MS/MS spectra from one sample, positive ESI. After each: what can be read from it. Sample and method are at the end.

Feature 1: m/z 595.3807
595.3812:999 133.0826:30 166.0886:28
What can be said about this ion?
Ion formula probably C33H55O9+. This scan alone may not settle the call. tR 8.4 min.

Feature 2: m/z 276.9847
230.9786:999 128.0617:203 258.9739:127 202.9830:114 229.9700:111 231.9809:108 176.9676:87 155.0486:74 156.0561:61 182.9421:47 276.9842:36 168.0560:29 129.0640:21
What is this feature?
Likely inorganic or metal-containing ion. tR 4.1 min.

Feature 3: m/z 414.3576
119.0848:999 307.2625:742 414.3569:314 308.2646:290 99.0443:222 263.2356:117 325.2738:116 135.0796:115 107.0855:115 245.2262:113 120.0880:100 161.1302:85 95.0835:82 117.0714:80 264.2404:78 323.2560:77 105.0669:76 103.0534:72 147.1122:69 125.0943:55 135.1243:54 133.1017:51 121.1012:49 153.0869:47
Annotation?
Ion formula probably C24H48NO4+. tR 6.9 min.
Candidates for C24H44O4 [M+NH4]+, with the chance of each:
2-(2-ethoxyethoxy)ethyl (9Z,12Z)-octadeca-9,12-dienoate, CCCCCC=CCC=CCCCCCCCC(=O)OCCOCCOCC (0.28)
none of these (0.72)
Annotated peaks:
95.0835: C7H11+
99.0443: C5H7O2+
103.0534: C8H7+
107.0855: C8H11+
117.0714: C9H9+
119.0848: C9H11+
121.1012: C9H13+
125.0943: C8H13O+
133.1017: C10H13+
135.0796: C9H11O+
325.2738: C20H37O3+ (loss of C4H11NO)
414.3569: precursor

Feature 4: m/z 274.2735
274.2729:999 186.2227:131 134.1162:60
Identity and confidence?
Likely formula C16H36NO2 ([M]+, ion C16H36NO2+). tR 5.6 min.
Candidates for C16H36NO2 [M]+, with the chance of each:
decyl-[2-(2-hydroxyethoxy)ethyl]-dimethylazanium, CCCCCCCCCC[N+](C)(C)CCOCCO (0.19)
decyl-(2-hydroxy-3-methoxypropyl)-dimethylazanium, CCCCCCCCCC[N+](C)(C)CC(O)COC (0.14)
CCCCCCCCCC[N+](C)(C)CCC(O)CO (in silico) (0.04)
none of these (0.63)
Annotated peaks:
134.1162: C6H16NO2+
186.2227: C12H28N+ (loss of C4H8O2)
274.2729: precursor

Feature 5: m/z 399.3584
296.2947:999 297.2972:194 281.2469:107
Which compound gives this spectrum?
[M+H]+ of C23H46N2O3; probably pendecamaine, CCCCCCCCCCCCCCCC(=O)NCCC[N+](C)(C)CC(=O)[O-] or a near isomer. Class: Carboxylic acids and derivatives. tR 7.7 min.
Candidates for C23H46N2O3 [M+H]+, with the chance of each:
pendecamaine, CCCCCCCCCCCCCCCC(=O)NCCC[N+](C)(C)CC(=O)[O-] (0.80)
none of these (0.20)
Annotated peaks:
281.2469: C18H33O2+
296.2947: C19H38NO+

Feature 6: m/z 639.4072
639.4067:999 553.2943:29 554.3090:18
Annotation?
[M+Na]+ of C33H60O10; best candidate, uncertain: Nonoxynol-9, CCCCCCCCCc1ccc(OCCOCCOCCOCCOCCOCCOCCOCCOCCO)cc1. This scan alone may not settle the call. tR 8.3 min.
Candidates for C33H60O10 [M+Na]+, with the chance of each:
Nonoxynol-9, CCCCCCCCCc1ccc(OCCOCCOCCOCCOCCOCCOCCOCCOCCO)cc1 (0.61)
none of these (0.39)
Annotated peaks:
553.2943: C27H46NaO10+ (loss of C6H14)
639.4067: precursor

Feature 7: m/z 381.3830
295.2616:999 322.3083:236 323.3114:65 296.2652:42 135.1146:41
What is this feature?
Ion formula C24H49N2O+; adduct and structure open. This scan alone may not settle the call. Some main peaks are unassigned, so the spectrum may be mixed. tR 8.0 min.

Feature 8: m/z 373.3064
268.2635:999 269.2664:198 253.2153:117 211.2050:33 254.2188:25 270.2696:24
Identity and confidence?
[M+H]+ of C20H40N2O4; probably CCCCCCCCCCCCCC(=O)NCCN(CCO)CC(=O)O or a near isomer. Class: Carboxylic acids and derivatives. This scan alone may not settle the call. tR 6.9 min.
Candidates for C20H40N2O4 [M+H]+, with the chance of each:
CCCCCCCCCCCCCC(=O)NCCN(CCO)CC(=O)O (0.76)
none of these (0.24)
Annotated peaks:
253.2153: C16H29O2+
268.2635: C17H34NO+

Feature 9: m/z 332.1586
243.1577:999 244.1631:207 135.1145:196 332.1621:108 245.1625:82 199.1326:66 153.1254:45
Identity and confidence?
Tentative formulas, best first: C17H22N3O4+ 0.16. tR 4.5 min.

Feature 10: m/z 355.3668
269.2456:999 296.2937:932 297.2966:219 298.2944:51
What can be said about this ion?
Likely formula C22H47N2O ([M]+, ion C22H47N2O+). Some main peaks are unassigned, so the spectrum may be mixed. tR 7.8 min.

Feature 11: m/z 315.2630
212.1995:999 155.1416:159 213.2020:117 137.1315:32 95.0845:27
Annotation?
[M+H]+ of C17H34N2O3; best candidate, uncertain: 2-[3-(decanoylamino)propyl-dimethylazaniumyl]acetate, CCCCCCCCCC(=O)NCCC[N+](C)(C)CC(=O)[O-]. tR 5.3 min.
Candidates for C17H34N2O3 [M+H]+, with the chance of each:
2-[3-(decanoylamino)propyl-dimethylazaniumyl]acetate, CCCCCCCCCC(=O)NCCC[N+](C)(C)CC(=O)[O-] (0.54)
none of these (0.46)
Annotated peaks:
155.1416: C10H19O+
212.1995: C13H26NO+

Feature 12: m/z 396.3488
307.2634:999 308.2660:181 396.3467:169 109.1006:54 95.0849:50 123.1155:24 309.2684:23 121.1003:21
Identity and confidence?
Ion formula probably C24H46NO3+. tR 8.0 min.
Candidates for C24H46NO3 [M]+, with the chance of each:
CCCCCC=CCC=CCCCCCCCC(=O)OCC[N+](C)(C)CCO (in silico) (0.16)
none of these (0.84)
Annotated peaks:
95.0849: C7H11+
109.1006: C8H13+
307.2634: C20H35O2+ (loss of C4H11NO)
396.3467: precursor

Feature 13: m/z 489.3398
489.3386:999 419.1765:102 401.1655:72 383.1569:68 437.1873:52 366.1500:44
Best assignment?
Ion formula probably C24H50NaO8+. This ion alone may not settle the call. tR 7.7 min.

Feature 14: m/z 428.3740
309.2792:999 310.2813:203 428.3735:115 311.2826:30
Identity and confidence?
[M]+ of C25H50NO4; a weak lead is CCCCCCCCC=CCCCCCCCC(=O)OCC[N+](C)(CCO)CCO or something close to it. tR 8.2 min.
Candidates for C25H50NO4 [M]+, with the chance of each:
CCCCCCCCC=CCCCCCCCC(=O)OCC[N+](C)(CCO)CCO (0.59)
none of these (0.41)
Annotated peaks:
309.2792: C20H37O2+
428.3735: precursor

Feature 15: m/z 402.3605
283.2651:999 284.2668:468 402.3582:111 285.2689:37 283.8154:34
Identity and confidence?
Ion formula probably C23H48NO4+. tR 8.0 min.
Candidates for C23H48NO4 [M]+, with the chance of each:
2-hexadecanoyloxyethyl-bis(2-hydroxyethyl)-methylazanium, CCCCCCCCCCCCCCCC(=O)OCC[N+](C)(CCO)CCO (0.47)
none of these (0.53)
Annotated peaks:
283.2651: C18H35O2+
402.3582: precursor

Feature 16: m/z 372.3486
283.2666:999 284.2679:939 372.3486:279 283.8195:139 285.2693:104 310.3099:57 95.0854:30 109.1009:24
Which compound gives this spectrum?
Ion formula probably C22H46NO3+. Some main peaks are unassigned, so the spectrum may be mixed. tR 8.2 min.

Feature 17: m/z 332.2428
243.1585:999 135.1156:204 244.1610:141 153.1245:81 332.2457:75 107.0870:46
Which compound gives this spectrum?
Likely formula C17H34NO5 ([M]+, ion C17H34NO5+). tR 4.5 min.
Candidates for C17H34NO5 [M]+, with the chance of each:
C[N+](C)(CCO)CCOC(=O)CCCCCCCCCC(=O)O (in silico) (0.16)
none of these (0.84)
Annotated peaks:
107.0870: C8H11+
135.1156: C10H15+
243.1585: C13H23O4+ (loss of C4H11NO)
332.2457: precursor

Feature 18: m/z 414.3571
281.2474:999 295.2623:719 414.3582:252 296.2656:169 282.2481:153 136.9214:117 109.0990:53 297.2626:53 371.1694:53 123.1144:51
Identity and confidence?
Ion formula probably C24H48NO4+. tR 8.0 min.
Candidates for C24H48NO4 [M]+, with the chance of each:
2-(3-acetyloxyheptadecanoyloxy)ethyl-trimethylazanium, CCCCCCCCCCCCCCC(CC(=O)OCC[N+](C)(C)C)OC(C)=O (0.13)
CCCCCCCCCCCCCC(CC(=O)OCC[N+](C)(C)C)OC(=O)CC (0.05)
none of these (0.82)
Annotated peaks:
281.2474: C18H33O2+
295.2623: C19H35O2+
414.3582: precursor

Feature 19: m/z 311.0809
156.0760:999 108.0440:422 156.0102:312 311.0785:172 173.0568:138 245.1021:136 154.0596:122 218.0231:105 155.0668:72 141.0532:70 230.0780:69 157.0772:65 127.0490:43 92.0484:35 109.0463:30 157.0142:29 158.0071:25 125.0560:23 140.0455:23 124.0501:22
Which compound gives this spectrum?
Likely Sulfadimethoxine, COc1cc(NS(=O)(=O)c2ccc(N)cc2)nc(OC)n1 (C12H14N4O4S, [M+H]+). tR 4.7 min.
Candidates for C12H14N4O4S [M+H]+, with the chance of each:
Sulfadimethoxine, COc1cc(NS(=O)(=O)c2ccc(N)cc2)nc(OC)n1 (0.78)
sulphamoprine, COc1cc(OC)nc(NS(=O)(=O)c2ccc(N)cc2)n1 (0.09)
Sulfadoxine, COc1ncnc(NS(=O)(=O)c2ccc(N)cc2)c1OC (0.05)
none of these (0.08)
Annotated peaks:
108.0440: C6H6NO+
127.0490: C5H7N2O2+
154.0596: C6H8N3O2+ (*Nc1cc(OC)nc(OC)n1)
156.0102: C6H6NO2S+ (*S(=O)(=O)c1ccc(N)cc1)
156.0760: C6H10N3O2+ (*Nc1cc(OC)nc(OC)n1)
173.0568: C6H9N2O4+
218.0231: C6H8N3O4S+ (*S(=O)(=O)Nc1cc(OC)nc(OC)n1)
245.1021: C12H13N4O2+ (loss of H2O2S)
311.0785: precursor

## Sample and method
Species named by the depositors: Homo sapiens
Mass spectrometer: maXis
Sample metadata: health: asthma; material: child mattress dust
Dataset: Mattress Dust
Repository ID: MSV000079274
